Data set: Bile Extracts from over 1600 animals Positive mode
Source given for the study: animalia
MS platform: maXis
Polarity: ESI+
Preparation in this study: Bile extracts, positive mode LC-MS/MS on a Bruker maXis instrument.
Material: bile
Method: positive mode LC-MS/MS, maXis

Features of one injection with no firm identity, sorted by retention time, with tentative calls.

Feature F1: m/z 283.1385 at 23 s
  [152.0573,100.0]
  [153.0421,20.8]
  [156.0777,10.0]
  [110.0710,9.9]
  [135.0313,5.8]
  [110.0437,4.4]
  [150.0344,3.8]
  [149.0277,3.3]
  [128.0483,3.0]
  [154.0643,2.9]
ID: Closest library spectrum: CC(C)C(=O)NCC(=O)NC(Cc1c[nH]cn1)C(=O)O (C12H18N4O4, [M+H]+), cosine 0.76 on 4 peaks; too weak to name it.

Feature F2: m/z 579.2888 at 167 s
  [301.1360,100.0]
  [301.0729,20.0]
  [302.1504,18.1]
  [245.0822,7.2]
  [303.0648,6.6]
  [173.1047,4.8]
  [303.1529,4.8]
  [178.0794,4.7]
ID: Ion formula C32H44NaO8+; adduct and structure open. Much of the strong signal is not assigned to this ion.

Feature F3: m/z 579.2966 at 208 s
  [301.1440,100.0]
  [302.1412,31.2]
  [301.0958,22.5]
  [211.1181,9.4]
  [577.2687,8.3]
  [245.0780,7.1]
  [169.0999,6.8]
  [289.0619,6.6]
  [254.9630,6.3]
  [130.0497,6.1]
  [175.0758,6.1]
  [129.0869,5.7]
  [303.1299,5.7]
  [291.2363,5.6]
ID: Ion formula probably C29H48NaO8S+. This ion alone may not settle the call.
Peak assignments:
175.0758 C11H11O2+
211.1181 C8H19O6+
245.0780 C12H14NaO4+
291.2363 C16H35O2S+
303.1299 C14H23O5S+
